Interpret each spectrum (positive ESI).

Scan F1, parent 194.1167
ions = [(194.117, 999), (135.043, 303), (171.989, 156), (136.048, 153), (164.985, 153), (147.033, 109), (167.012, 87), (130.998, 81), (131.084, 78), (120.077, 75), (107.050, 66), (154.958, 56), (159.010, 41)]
Best ion formula, uncertain: C11H16NO2+. tR 4.2 min.

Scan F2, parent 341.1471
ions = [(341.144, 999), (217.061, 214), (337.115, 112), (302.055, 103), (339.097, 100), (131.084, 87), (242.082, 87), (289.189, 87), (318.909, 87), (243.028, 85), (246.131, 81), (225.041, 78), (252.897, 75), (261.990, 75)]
Composition C17H22N2NaO4+; not identified further. This ion alone may not settle the call. tR 3.8 min.

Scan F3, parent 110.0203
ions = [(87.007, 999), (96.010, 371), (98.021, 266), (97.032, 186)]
Likely magnesium adduct ion: MgC2H7O2Na+. A better scan would help confirm this. tR 3.9 min.

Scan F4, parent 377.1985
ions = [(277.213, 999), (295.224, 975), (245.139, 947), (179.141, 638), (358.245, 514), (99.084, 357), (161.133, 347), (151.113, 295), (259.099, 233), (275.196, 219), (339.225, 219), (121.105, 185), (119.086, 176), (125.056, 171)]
Small ions: 151.113 C10H15O+. Formula: undetermined. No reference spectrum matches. tR 4.1 min.

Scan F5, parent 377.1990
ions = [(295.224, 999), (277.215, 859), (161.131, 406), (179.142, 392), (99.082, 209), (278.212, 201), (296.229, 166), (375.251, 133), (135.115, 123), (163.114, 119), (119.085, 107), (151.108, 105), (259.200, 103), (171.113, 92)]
Small ions: 99.082 C6H11O+. Formula: undetermined. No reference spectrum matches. tR 4.2 min.

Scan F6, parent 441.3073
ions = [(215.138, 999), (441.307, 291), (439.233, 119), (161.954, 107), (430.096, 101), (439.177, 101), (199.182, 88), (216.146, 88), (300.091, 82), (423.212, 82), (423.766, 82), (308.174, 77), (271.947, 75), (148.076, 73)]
Best ion formula, uncertain: C22H41N4O5+. A better scan would help confirm this. tR 4.0 min.
Assigned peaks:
  m/z 441.307 C22H41N4O5+ precursor
  m/z 215.138 C10H19N2O3+
  m/z 199.182 C11H23N2O+
  m/z 148.076 C9H10NO+

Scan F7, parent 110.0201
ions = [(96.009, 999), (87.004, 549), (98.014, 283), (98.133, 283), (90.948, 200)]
Likely magnesium adduct ion: MgC2H7O2Na+. A better scan would help confirm this. tR 4.0 min.

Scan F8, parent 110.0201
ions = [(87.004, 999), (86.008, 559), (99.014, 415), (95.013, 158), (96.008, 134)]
Likely magnesium adduct ion: MgC2H7O2Na+. A better scan would help confirm this. tR 3.6 min.

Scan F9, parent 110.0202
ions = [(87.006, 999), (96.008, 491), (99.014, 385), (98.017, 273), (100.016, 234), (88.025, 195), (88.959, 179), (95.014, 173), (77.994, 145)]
Likely magnesium adduct ion: MgC2H7O2Na+. A better scan would help confirm this. tR 3.7 min.

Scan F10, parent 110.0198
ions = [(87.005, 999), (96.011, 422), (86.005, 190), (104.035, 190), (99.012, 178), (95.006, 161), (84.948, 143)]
Likely magnesium adduct ion: MgC2H7O2Na+. A better scan would help confirm this. tR 3.8 min.

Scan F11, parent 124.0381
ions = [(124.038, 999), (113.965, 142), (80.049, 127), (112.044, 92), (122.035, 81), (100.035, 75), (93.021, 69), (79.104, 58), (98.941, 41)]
Composition C6H6NO2+; not identified further. A better scan would help confirm this. tR 3.7 min.

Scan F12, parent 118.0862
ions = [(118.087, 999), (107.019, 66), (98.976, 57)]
Best ion formula, uncertain: C5H12NO2+. A better scan would help confirm this. tR 4.0 min.

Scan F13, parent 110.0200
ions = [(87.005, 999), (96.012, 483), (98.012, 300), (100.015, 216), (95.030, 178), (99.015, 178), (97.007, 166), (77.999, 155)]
Likely magnesium adduct ion: MgC2H7O2Na+. A better scan would help confirm this. tR 3.7 min.

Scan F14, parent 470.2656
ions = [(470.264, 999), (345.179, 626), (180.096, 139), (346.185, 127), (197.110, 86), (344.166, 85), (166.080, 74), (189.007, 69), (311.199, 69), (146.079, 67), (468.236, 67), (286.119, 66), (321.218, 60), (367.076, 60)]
Small ions: 146.079 C6H12NO3+. Formula: undetermined. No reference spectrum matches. tR 3.8 min.

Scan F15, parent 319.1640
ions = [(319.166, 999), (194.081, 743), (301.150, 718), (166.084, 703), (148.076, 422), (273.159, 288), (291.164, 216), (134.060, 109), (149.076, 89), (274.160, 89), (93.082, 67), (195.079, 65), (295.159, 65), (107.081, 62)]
Ion C17H23N2O4+, likely [M+H]+ of C17H22N2O4; structure open. A better scan would help confirm this. tR 3.6 min.
Structure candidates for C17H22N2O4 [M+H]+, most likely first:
  CCc1c(Cc2[nH]c(C(=O)O)c(C)c2CC)[nH]c(C(=O)O)c1C 0.17
  none of these 0.83
Assigned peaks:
  m/z 319.166 C17H23N2O4+ precursor
  m/z 273.159 C16H21N2O2+ (CH2O2 lost)
  m/z 195.079 C14H11O+
  m/z 194.081 C10H12NO3+
  m/z 166.084 C9H12NO2+
  m/z 148.076 C9H10NO+
  m/z 134.060 C8H8NO+
  m/z 107.081 C3H11N2O2+

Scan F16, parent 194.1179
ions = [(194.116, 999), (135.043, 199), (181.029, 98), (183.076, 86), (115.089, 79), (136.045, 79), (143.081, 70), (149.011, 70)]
Best ion formula, uncertain: C11H16NO2+. tR 4.1 min.

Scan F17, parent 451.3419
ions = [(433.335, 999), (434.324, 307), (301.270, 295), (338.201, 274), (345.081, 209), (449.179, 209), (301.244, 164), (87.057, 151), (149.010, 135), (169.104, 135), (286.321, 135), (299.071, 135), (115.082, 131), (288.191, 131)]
Best ion formula, uncertain: C27H47O5+. A better scan would help confirm this. Some main peaks are unassigned, so the spectrum may be mixed. tR 3.7 min.

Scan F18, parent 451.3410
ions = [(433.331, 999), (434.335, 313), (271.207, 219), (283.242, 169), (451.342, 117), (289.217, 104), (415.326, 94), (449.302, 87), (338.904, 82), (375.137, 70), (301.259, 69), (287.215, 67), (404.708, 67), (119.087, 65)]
Best ion formula, uncertain: C27H47O5+. This ion alone may not settle the call. tR 3.7 min.
Assigned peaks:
  m/z 451.342 C27H47O5+ precursor
  m/z 433.331 C27H45O4+ (H2O lost)
  m/z 289.217 C19H29O2+
  m/z 119.087 C9H11+

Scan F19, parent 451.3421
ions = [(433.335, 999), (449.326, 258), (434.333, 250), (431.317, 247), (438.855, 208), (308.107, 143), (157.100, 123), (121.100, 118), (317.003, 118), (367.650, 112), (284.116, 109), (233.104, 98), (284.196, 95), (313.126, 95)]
Best ion formula, uncertain: C27H47O5+. tR 3.8 min.

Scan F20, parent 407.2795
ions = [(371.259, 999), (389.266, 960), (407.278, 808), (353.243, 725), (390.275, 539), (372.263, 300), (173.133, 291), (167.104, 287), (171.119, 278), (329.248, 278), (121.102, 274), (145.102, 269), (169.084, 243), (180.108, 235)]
Composition C24H39O5+; not identified further. tR 4.2 min.

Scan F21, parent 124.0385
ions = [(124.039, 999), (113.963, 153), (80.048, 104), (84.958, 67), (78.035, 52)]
Composition C6H6NO2+; not identified further. A better scan would help confirm this. tR 3.7 min.

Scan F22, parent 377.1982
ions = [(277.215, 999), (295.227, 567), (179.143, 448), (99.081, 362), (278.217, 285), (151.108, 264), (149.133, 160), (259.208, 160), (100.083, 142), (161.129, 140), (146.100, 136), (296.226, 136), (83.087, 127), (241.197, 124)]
Small ions: 149.133 C11H17+, 83.087 C6H11+. Formula: undetermined. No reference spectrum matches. tR 4.2 min.

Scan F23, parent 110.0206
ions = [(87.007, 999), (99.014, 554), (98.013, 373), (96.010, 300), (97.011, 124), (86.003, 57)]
Formula: undetermined. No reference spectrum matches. tR 3.7 min.

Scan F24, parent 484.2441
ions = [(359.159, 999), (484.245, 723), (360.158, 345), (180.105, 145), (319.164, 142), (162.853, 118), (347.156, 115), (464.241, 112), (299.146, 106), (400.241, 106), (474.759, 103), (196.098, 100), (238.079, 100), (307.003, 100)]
Best ion formula, uncertain: C26H34N3O6+. The call may need more than this one scan. tR 3.9 min.
Assigned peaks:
  m/z 484.245 C26H34N3O6+ precursor
  m/z 359.159 C19H23N2O5+
  m/z 319.164 C17H23N2O4+
  m/z 299.146 C15H23O6+
  m/z 196.098 C10H14NO3+

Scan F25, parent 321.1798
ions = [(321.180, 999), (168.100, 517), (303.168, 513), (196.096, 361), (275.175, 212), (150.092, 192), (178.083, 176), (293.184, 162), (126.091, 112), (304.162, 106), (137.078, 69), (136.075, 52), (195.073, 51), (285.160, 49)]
Best ion formula, uncertain: C17H25N2O4+. tR 3.8 min.
Assigned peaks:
  m/z 321.180 C17H25N2O4+ precursor
  m/z 303.168 C17H23N2O3+ (H2O lost)
  m/z 293.184 C16H25N2O3+ (CO lost)
  m/z 285.160 C17H21N2O2+ (2 H2O lost)
  m/z 275.175 C16H23N2O2+ (CH2O2 lost)
  m/z 196.096 C10H14NO3+
  m/z 168.100 C9H14NO2+
  m/z 150.092 C9H12NO+
  m/z 136.075 C8H10NO+
  m/z 126.091 C7H12NO+

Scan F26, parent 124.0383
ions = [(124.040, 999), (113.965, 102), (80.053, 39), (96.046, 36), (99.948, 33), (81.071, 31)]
Best ion formula, uncertain: C6H6NO2+. tR 3.7 min.

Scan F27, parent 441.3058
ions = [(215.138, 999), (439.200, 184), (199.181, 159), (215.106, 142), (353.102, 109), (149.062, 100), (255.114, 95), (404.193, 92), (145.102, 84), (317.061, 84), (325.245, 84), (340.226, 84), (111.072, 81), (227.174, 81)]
Ion C22H41N4O5+, likely [M+H]+ of C22H40N4O5; structure open. A better scan would help confirm this. tR 4.0 min.
Assigned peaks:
  m/z 325.245 C13H33N4O5+
  m/z 227.174 C12H23N2O2+
  m/z 215.138 C10H19N2O3+
  m/z 215.106 C14H15O2+
  m/z 199.181 C11H23N2O+
  m/z 145.102 C11H13+

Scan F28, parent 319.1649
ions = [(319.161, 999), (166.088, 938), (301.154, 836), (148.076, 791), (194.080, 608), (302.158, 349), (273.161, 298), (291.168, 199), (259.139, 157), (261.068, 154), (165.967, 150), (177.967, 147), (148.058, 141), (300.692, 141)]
Ion C17H23N2O4+, likely [M+H]+ of C17H22N2O4; structure open. tR 3.7 min.
Assigned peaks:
  m/z 319.161 C17H23N2O4+ precursor
  m/z 301.154 C17H21N2O3+ (H2O lost)
  m/z 291.168 C16H23N2O3+ (CO lost)
  m/z 273.161 C16H21N2O2+ (CH2O2 lost)
  m/z 194.080 C10H12NO3+
  m/z 166.088 C9H12NO2+
  m/z 148.076 C9H10NO+

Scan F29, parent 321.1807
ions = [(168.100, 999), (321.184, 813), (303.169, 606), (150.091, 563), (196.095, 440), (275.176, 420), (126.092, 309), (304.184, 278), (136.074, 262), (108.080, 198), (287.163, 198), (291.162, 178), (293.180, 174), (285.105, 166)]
Best ion formula, uncertain: C17H25N2O4+. tR 3.9 min.
Assigned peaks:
  m/z 321.184 C17H25N2O4+ precursor
  m/z 303.169 C17H23N2O3+ (H2O lost)
  m/z 275.176 C16H23N2O2+ (CH2O2 lost)
  m/z 196.095 C10H14NO3+
  m/z 168.100 C9H14NO2+
  m/z 150.091 C9H12NO+
  m/z 126.092 C7H12NO+
  m/z 108.080 C7H10N+

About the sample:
Organism or sample type: Mus musculus
MS platform: maXis
Preparation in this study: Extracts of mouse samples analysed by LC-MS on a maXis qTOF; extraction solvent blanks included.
Model: MUP-uPA
Genotype: wild type
Data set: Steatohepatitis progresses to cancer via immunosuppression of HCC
Tags: HCC, NAFLD, NASH
Repository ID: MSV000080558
